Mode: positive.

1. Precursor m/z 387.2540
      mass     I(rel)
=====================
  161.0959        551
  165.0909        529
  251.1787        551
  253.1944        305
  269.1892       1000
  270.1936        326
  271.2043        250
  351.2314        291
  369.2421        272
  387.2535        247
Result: Neutral losses: H2O to 369.2421, 2 H2O to 351.2314. Formula: undetermined. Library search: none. RT 178 s.

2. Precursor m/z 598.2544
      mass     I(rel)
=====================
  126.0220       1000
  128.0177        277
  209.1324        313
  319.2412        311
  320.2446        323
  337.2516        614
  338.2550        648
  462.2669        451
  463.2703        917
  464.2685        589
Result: Formula: undetermined. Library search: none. RT 179 s.

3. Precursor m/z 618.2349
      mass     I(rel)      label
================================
  148.0040       1000
  395.2555        310
  396.2589         71
  484.2487        171
  485.2528         66
  502.2602        192
  503.2630         71
  520.2711        234 C26H43NNaO6S+ loss of H2O4S
  521.2734         88
  538.2808         66 C26H45NNaO7S+ loss of SO3
Result: Likely formula C26H45NO10S2 ([M+Na]+, ion C26H45NNaO10S2+). Class: Steroids and steroid derivatives. This scan alone may not settle the call. (p = 0.86). RT 179 s.
Structure candidates for C26H45NO10S2 [M+Na]+, most likely first: 3-Sulfocholyltaurine, CC(CCC(=O)NCCS(=O)(=O)O)C1CCC2C3C(O)CC4CC(OS(=O)(=O)O)CCC4(C)C3CC(O)C12C (11%); CC(CCC(=O)NCCS(=O)(=O)O)C1CCC2C3C(OS(=O)(=O)O)CC4CC(O)CCC4(C)C3CC(O)C12C (7%); CC(CCC(=O)NCCS(=O)(=O)O)C1CCC2C3C(OS(=O)(=O)O)C(O)C4CC(O)CCC4(C)C3CCC12C (6%); other (76%)

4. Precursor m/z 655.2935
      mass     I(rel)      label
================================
  126.0220        533 C2H8NO3S+
  208.0637        165 C7H14NO4S+
  209.1325        171
  227.1430        190 C16H19O+
  319.2414        275
  337.2520        512
  338.2552        143
  462.2672       1000
  463.2707        340
  480.2782        300
Result: Likely formula C28H47NO11S2 ([M+NH4]+, ion C28H51N2O11S2+). Class: Steroids and steroid derivatives. (p = 0.75). RT 179 s.

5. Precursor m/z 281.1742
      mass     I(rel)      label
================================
   81.0699        284    C6H9+
   83.0856        230   C6H11+
   95.0855        306   C7H11+
  107.0853        204   C8H11+
  161.0961        211 C11H13O+
  217.1586        301 C15H21O+ loss of CH2O2 + H2O
  235.1689        203 C15H23O2+ loss of CH2O2
  245.1530        283 C16H21O2+ loss of 2 H2O
  263.1633       1000 C16H23O3+ loss of H2O
  269.1221        315
Result: Likely CC1CCCC=CC2CC(O)CC2C(O)C=CC(=O)O1 (C16H24O4, [M+H]+). (p = 0.81). RT 188 s.
Structure candidates for C16H24O4 [M+H]+, most likely first: CC1CCCC=CC2CC(O)CC2C(O)C=CC(=O)O1 (81%); CC1CCC2(C=O)C(CO)=CCCC2C1(C)CC(=O)O (4%); other (15%)

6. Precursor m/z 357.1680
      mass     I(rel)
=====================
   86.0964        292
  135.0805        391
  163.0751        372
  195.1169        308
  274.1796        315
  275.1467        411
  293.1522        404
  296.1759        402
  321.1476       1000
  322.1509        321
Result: Reads as calcium adduct ion (CaC13H30N2O5Na+). (p = 0.51). RT 193 s.

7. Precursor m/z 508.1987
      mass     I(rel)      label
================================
  126.0220       1000 C2H8NO3S+
  181.1013        451  C14H13+
  191.1068        568 C12H15O2+
  301.1577        469 C22H21O+
  319.1687        906 C22H23O2+
  329.1526        346 C23H21O2+
  347.1638        674 C23H23O3+
  365.1748        726 C23H25O4+
  472.1793        279 C25H30NO6S+ loss of 2 H2O
  490.1891        375 C25H32NO7S+ loss of H2O
Result: Best ion formula, uncertain: C25H34NO8S+. (p = 0.76). RT 195 s.

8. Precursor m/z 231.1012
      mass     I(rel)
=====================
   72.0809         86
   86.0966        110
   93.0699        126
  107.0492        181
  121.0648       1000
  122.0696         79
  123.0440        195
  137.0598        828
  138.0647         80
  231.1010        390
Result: Fragments with one fitting formula: 93.0699 C7H9+, 86.0966 C5H12N+, 72.0809 C4H10N+. Formula: undetermined. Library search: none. RT 197 s.

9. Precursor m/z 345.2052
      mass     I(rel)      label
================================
   60.0448       1000
  107.0855        389   C8H11+
  197.1327        493  C15H17+
  201.0912        940 C13H13O2+
  263.1790        606 C20H23+ loss of CH6O4
  281.1890        908 C20H25O+ loss of CH2O2 + H2O
  283.1684        512 C19H23O2+ loss of C2H6O2
  309.1837        636 C21H25O2+ loss of 2 H2O
  327.1947        567 C21H27O3+ loss of H2O
  329.1744        798 C20H25O4+ loss of CH4
Result: Composition C21H29O4+; not identified further. (p = 0.97). RT 199 s.
Structure candidates for C21H28O4 [M+H]+, most likely first: CC12CC(=O)C3C(CCC4CC(O)CCC43C)C1CC1OC(=O)C=C12 (25%); CC12OC(=O)C34CCC5C(CC=C6CC(O)CCC65C)C3(CCC14)O2 (3%); other (72%)

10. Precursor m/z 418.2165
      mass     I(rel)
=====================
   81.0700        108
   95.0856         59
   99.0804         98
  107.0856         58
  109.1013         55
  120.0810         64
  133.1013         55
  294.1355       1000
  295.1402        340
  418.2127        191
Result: Fragments with one fitting formula: 133.1013 C10H13+, 120.0810 C8H10N+, 109.1013 C8H13+, 107.0856 C8H11+, 95.0856 C7H11+, 81.0700 C6H9+. Formula: undetermined. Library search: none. RT 205 s.

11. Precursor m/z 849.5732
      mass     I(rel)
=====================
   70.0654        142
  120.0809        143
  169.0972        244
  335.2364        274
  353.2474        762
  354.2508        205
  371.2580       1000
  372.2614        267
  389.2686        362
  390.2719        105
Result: Fragments with one fitting formula: 120.0809 C8H10N+, 70.0654 C4H8N+. Formula: undetermined. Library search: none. RT 210 s.

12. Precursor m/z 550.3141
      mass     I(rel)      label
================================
   70.0654        145   C4H8N+
   81.0699         49    C6H9+
   86.0965        119  C5H12N+
   95.0864         47   C7H11+
  104.1070         53 C5H14NO+
  107.0857         49   C8H11+
  126.0218         57
  184.0737         46 C5H15NO4P+
  188.1068         47 C12H14NO+
  550.3170       1000 C26H49NO9P+ (precursor)
Result: Tentatively the lipid PC 18:1;O2 (C26H50NO10P, [M+H-H2O]+). This scan alone may not settle the call. (p = 0.68). RT 210 s.

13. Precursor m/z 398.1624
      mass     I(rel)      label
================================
   81.0700        219    C6H9+
   95.0856        183   C7H11+
  107.0856        322   C8H11+
  109.1012        189   C8H13+
  133.1031        183
  255.1419        211 C14H23O2S+
  261.1844        258 C17H25O2+
  273.1483       1000 C17H21O3+
  274.1516        205
  381.2852        168
Result: Best ion formula, uncertain: C19H28NO6S+. This scan alone may not settle the call. (p = 0.90). RT 211 s.

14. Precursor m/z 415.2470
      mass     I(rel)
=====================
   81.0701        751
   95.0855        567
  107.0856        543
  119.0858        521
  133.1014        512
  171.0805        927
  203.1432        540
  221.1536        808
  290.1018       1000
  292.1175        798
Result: Fragments with one fitting formula: 133.1014 C10H13+, 119.0858 C9H11+, 107.0856 C8H11+, 95.0855 C7H11+, 81.0701 C6H9+. Formula: undetermined. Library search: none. RT 212 s.

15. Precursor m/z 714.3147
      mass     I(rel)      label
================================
   70.0655        399   C4H8N+
   86.0965       1000  C5H12N+
  120.0809        481  C8H10N+
  148.0759        491 C9H10NO+
  166.0866        255 C9H12NO2+
  180.1022        639 C10H14NO2+
  273.1639        368
  299.0690        423
  301.1541        545
  303.1697        257 C17H23N2O3+
Result: Best ion formula, uncertain: C35H48N5O9S+. Another ion of the same compound would help confirm this. (p = 0.55). RT 213 s.

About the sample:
Organism: Mus musculus
Instrument: Q-Exactive
Preparation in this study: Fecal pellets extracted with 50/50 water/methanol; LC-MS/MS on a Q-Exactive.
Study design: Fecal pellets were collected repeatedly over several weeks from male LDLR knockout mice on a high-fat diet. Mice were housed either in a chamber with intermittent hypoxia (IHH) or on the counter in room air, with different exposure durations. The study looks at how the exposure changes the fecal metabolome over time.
Material: feces
Setting: In chamber
Genotype: LDLR knockout
Dose: 4 weeks
Latitude and longitude as deposited: 32.84 N, 117.26 W
Time: collection 9
Medium: high-fat diet
Cage: 10
Treatment: intermittent hypoxia (IHH)
Extract: 50/50 water/methanol
Dataset: Mouse Fecal Metabolites
Tags: Mouse, Fecal, Feces
MassIVE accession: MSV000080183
